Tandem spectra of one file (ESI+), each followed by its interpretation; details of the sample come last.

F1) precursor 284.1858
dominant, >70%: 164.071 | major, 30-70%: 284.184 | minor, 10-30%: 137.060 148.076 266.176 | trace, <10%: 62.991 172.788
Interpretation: Best ion formula, uncertain: C15H26NO4+. Eluted at 1.2 min.

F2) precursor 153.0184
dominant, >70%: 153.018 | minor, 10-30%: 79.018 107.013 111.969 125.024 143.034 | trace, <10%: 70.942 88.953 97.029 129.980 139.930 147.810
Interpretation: The ion is C7H5O4+. May be an in-source fragment. Eluted at 1.6 min.

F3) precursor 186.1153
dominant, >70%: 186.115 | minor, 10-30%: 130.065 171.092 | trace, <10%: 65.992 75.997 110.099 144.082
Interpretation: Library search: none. No formula scored well. Fragments with one fitting formula: 171.092 C11H11N2+, 130.065 C9H8N+. Possible markers: 130.065 (indole methylene). Eluted at 2.1 min.

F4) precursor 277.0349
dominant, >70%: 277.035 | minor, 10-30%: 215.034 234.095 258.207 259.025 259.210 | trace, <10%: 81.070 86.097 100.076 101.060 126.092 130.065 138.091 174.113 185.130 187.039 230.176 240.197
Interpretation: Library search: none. No formula scored well. Losses from the precursor: H2O to 259.025. Eluted at 2.7 min.

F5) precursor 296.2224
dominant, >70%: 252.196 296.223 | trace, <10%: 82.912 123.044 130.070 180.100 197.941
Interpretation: Best ion formula, uncertain: C17H30NO3+. (p = 0.65). Eluted at 2.9 min.
Annotated peaks: 123.044 C7H7O2+ loss of C10H23NO; 252.196 C15H26NO2+ loss of C2H4O; 296.223 C17H30NO3+ (precursor)

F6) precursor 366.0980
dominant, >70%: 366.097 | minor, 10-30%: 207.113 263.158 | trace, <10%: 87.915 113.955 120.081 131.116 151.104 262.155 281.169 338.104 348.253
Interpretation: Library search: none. No formula scored well. Losses from the precursor: CO to 338.104. Fragments with one fitting formula: 120.081 C8H10N+. Possible markers: 120.081 (phenylalanine immonium). Eluted at 3.0 min.

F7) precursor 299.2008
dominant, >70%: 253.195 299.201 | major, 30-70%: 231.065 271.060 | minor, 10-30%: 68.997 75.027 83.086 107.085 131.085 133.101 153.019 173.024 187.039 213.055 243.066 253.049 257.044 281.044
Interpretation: The ion is C20H27O2+. Eluted at 3.0 min.

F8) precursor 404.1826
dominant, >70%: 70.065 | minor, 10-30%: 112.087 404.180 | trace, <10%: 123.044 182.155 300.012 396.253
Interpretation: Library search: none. No formula scored well. Fragments with one fitting formula: 123.044 C7H7O2+, 112.087 C5H10N3+, 70.065 C4H8N+. Possible markers: 70.065 (proline immonium). Eluted at 3.1 min.

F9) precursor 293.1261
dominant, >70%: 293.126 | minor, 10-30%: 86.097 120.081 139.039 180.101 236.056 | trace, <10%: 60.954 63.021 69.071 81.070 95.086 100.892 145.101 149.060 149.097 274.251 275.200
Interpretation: Likely formula C16H18N2O2 ([M+Na]+, ion C16H18N2NaO2+). (p = 0.74). Eluted at 3.3 min.
Candidates for C16H18N2O2 [M+Na]+, with the chance of each: 0.29 Quinolactacin A, CCC(C)C1N=C(O)c2c1n(C)c1ccccc1c2=O; 0.71 not listed
Annotated peaks: 69.071 C5H9+; 81.070 C6H9+; 86.097 C5H12N+; 95.086 C7H11+ loss of C9H7N2NaO2; 120.081 C8H10N+ loss of C8H8NNaO2; 139.039 C8H6NNa+•; 145.101 C11H13+ loss of C5H5N2NaO2; 149.060 C9H9O2+ loss of C7H9N2Na; 149.097 C10H13O+ loss of C6H5N2NaO; 180.101 C10H14NO2+ loss of C6H4NNa; 236.056 C12H9N2NaO2+•; 293.126 C16H18N2NaO2+ (precursor)

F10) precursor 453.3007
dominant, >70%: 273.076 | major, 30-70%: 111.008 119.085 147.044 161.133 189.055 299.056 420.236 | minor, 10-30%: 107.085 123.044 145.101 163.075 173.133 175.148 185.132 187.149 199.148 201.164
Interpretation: Best ion formula, uncertain: C29H41O4+. A better scan would help confirm this. (p = 0.88). Eluted at 3.4 min.
Candidates, with the chance of each: 0.05 CC(C)(O)C=CC(=O)C(O)C1CCC2(C)C3CC=C4C(CC(O)C(O)C4(C)C)C3(C)C(=O)CC12C as [M+H-2H2O]+; 0.04 CC1=CCC2CC(CC(C)(C)O2)OC(=O)C2C=C(C)C(C)C3OCC(=CC=CC(C)C1C)C23O as [M+H-H2O]+; 0.03 Shimalactone A, CC=C(C)C(O)C1(C)C2C(C)=CC(C)=CC2(C)C1C(C)=CC1(C)C2OC(=O)C1(C)C(=O)C2C as [M+H]+; 0.88 not listed
Annotated peaks: 107.085 C8H11+; 111.008 C5H3O3+; 119.085 C9H11+; 123.044 C7H7O2+; 145.101 C11H13+; 147.044 C9H7O2+; 161.133 C12H17+; 163.075 C10H11O2+; 173.133 C13H17+; 175.148 C13H19+; 185.132 C14H17+; 187.149 C14H19+; 189.055 C11H9O3+; 199.148 C15H19+; 201.164 C15H21+

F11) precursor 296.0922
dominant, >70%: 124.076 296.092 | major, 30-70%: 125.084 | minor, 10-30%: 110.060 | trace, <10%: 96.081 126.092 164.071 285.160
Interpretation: The ion is C17H14NO4+. Eluted at 3.8 min.

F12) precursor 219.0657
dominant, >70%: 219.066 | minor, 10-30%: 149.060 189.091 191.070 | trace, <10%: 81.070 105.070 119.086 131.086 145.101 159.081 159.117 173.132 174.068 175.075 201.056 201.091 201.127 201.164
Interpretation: Best ion formula, uncertain: C12H11O4+. This spectrum alone may not be enough to confirm it. (p = 0.76). Eluted at 4.0 min.
Candidates for C12H10O4 [M+H]+, with the chance of each: 0.15 Orthosporinin, CC=Cc1cc2cc(O)cc(O)c2c(=O)o1; 0.85 not listed
Annotated peaks: 105.070 C8H9+ loss of C4H2O4; 119.086 C9H11+ loss of C3O4; 131.086 C10H11+ loss of C2O4; 149.060 C9H9O2+ loss of C3H2O2; 174.068 C11H10O2+•; 175.075 C11H11O2+ loss of CO2; 191.070 C11H11O3+ loss of CO; 201.056 C12H9O3+ loss of H2O; 219.066 C12H11O4+ (precursor)

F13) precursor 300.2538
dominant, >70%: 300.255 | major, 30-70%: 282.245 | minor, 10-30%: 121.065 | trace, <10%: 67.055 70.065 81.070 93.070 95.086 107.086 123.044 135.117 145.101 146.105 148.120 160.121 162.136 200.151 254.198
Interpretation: Best ion formula, uncertain: C17H34NO3+. (p = 0.83). Eluted at 4.1 min.
Annotated peaks: 67.055 C5H7+; 70.065 C4H8N+; 81.070 C6H9+; 93.070 C7H9+; 95.086 C7H11+; 107.086 C8H11+ loss of C9H23NO3; 121.065 C8H9O+ loss of C9H25NO2; 123.044 C7H7O2+ loss of C10H27NO; 145.101 C11H13+ loss of C6H21NO3; 300.255 C17H34NO3+ (precursor)

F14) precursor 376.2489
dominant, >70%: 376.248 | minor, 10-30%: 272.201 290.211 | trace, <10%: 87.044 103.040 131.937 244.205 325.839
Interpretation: Best ion formula, uncertain: C22H34NO4+. (p = 0.70). Eluted at 4.2 min.
Annotated peaks: 87.044 C4H7O2+; 272.201 C18H26NO+ loss of C4H8O3; 290.211 C18H28NO2+ loss of C4H6O2; 376.248 C22H34NO4+ (precursor)

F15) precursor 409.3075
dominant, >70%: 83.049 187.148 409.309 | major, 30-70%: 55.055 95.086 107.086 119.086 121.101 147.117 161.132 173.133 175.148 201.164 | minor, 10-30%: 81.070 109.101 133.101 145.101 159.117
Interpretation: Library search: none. Tentative formulas, best first: C26H42NaO2+ (score 0.12, explains 100%). Fragments with one fitting formula: 173.133 C13H17+, 161.132 C12H17+, 159.117 C12H15+, 147.117 C11H15+, 145.101 C11H13+, 119.086 C9H11+, 109.101 C8H13+, 107.086 C8H11+, 95.086 C7H11+, 83.049 C5H7O+, 81.070 C6H9+, 55.055 C4H7+. Eluted at 4.5 min.

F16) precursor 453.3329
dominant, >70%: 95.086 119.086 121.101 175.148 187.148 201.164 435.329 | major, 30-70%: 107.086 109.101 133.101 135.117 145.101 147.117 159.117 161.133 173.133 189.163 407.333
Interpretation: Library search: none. No formula scored well. Fragments with one fitting formula: 173.133 C13H17+, 161.133 C12H17+, 159.117 C12H15+, 147.117 C11H15+, 145.101 C11H13+, 119.086 C9H11+, 109.101 C8H13+, 107.086 C8H11+, 95.086 C7H11+. Eluted at 4.6 min.

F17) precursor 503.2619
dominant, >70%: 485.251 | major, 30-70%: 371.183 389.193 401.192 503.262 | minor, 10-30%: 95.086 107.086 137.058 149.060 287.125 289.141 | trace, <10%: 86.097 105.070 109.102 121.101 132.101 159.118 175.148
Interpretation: Best ion formula, uncertain: C26H40NaO8+. (p = 0.77). Eluted at 4.8 min.
Annotated peaks: 95.086 C7H11+; 105.070 C8H9+; 107.086 C8H11+; 109.102 C8H13+; 137.058 C6H10NaO2+; 149.060 C9H9O2+; 159.118 C12H15+; 175.148 C13H19+; 287.125 C15H20NaO4+; 289.141 C15H22NaO4+; 371.183 C20H28NaO5+ loss of C6H12O3; 389.193 C20H30NaO6+ loss of C6H10O2; 401.192 C21H30NaO6+ loss of C5H10O2; 485.251 C26H38NaO7+ loss of H2O; 503.262 C26H40NaO8+ (precursor)

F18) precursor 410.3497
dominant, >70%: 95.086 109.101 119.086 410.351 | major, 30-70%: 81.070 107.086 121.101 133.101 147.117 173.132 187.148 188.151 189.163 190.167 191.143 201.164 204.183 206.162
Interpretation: The ion is C29H45O+. The selected precursor is its M+1 isotope peak. (p = 0.91). Eluted at 5.3 min.

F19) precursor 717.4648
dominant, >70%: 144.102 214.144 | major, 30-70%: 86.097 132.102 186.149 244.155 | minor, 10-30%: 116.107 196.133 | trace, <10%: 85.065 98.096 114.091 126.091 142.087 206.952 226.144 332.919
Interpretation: Likely formula C35H61N3O11 ([M+NH4]+, ion C35H65N4O11+). (p = 0.73). Eluted at 5.3 min.
Annotated peaks: 85.065 C5H9O+; 86.097 C5H12N+; 98.096 C6H12N+; 114.091 C6H12NO+; 116.107 C6H14NO+; 126.091 C7H12NO+; 132.102 C6H14NO2+; 142.087 C7H12NO2+; 144.102 C7H14NO2+; 186.149 C10H20NO2+; 196.133 C11H18NO2+; 214.144 C11H20NO3+; 226.144 C12H20NO3+; 244.155 C12H22NO4+

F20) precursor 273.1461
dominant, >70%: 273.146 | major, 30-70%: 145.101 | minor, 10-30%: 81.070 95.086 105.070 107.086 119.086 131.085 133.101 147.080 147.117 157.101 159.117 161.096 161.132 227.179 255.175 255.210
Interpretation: Likely formula C15H22O3 ([M+Na]+, ion C15H22NaO3+). (p = 0.73). Eluted at 5.4 min.
Annotated peaks: 81.070 C6H9+ loss of C9H13NaO3; 95.086 C7H11+ loss of C8H11NaO3; 105.070 C8H9+ loss of C7H13NaO3; 107.086 C8H11+ loss of C7H11NaO3; 119.086 C9H11+ loss of C6H11NaO3; 131.085 C10H11+ loss of C5H11NaO3; 145.101 C11H13+ loss of C4H9NaO3; 147.080 C10H11O+ loss of C5H11NaO2; 147.117 C11H15+ loss of C4H7NaO3; 157.101 C12H13+ loss of C3H9NaO3; 159.117 C12H15+ loss of C3H7NaO3; 161.096 C11H13O+ loss of C4H9NaO2; 161.132 C12H17+ loss of C3H5NaO3; 273.146 C15H22NaO3+ (precursor)

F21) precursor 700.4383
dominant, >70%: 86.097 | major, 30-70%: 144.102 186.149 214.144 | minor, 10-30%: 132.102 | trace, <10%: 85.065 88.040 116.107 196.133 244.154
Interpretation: Best ion formula, uncertain: C35H62N3O11+. Class: Peptidomimetics. (p = 0.73). Eluted at 5.6 min.
Annotated peaks: 85.065 C5H9O+; 86.097 C5H12N+; 116.107 C6H14NO+; 132.102 C6H14NO2+; 144.102 C7H14NO2+; 186.149 C10H20NO2+; 196.133 C11H18NO2+; 214.144 C11H20NO3+; 244.154 C12H22NO4+

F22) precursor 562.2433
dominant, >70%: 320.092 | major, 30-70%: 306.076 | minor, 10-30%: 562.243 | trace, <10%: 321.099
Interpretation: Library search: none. Tentative formulas, best first: C32H36NO8+ (score 0.42, explains 95%). Eluted at 5.8 min.

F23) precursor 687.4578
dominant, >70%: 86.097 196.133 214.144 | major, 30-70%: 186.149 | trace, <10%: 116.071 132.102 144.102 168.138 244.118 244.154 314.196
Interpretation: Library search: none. Tentative formulas, best first: C39H63N2O8+ (score 0.59, explains 96%). Under C39H63N2O8+: main product ions: 314.196 C16H28NO5+, 244.118 C11H18NO5+, 214.144 C11H20NO3+, 196.133 C11H18NO2+, 186.149 C10H20NO2+, 168.138 C10H18NO+, 144.102 C7H14NO2+, 86.097 C5H12N+. Eluted at 6.2 min.

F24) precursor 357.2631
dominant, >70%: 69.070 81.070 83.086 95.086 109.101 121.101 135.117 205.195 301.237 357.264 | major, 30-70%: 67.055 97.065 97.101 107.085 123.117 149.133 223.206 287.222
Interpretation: Likely formula C20H36O5 ([M+H]+, ion C20H37O5+). (p = 0.72). Eluted at 6.5 min.
Annotated peaks: 67.055 C5H7+; 69.070 C5H9+; 81.070 C6H9+; 83.086 C6H11+; 95.086 C7H11+; 97.065 C6H9O+; 97.101 C7H13+; 107.085 C8H11+; 109.101 C8H13+; 123.117 C9H15+; 149.133 C11H17+; 205.195 C15H25+ loss of C5H12O5; 223.206 C15H27O+ loss of C5H10O4; 287.222 C16H31O4+ loss of C4H6O; 301.237 C17H33O4+ loss of C3H4O; 357.264 C20H37O5+ (precursor)

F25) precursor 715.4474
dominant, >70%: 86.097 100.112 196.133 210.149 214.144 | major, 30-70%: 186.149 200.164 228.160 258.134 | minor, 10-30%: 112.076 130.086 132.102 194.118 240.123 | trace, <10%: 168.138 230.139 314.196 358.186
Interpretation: Best ion formula, uncertain: C35H63N4O11+. (p = 0.59). Eluted at 6.5 min.
Annotated peaks: 86.097 C5H12N+; 100.112 C6H14N+; 112.076 C6H10NO+; 130.086 C6H12NO2+; 132.102 C6H14NO2+; 168.138 C10H18NO+; 186.149 C10H20NO2+; 194.118 C11H16NO2+; 196.133 C11H18NO2+; 200.164 C11H22NO2+; 210.149 C12H20NO2+; 214.144 C11H20NO3+; 228.160 C12H22NO3+; 230.139 C11H20NO4+; 240.123 C12H18NO4+; 258.134 C12H20NO5+; 314.196 C16H28NO5+; 358.186 C17H28NO7+

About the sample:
Source given for the study: environmental samples
MS platform: Q Exactive
Run details: method: C18 reversed-phase, positive mode, Q Exactive DDA
Dataset: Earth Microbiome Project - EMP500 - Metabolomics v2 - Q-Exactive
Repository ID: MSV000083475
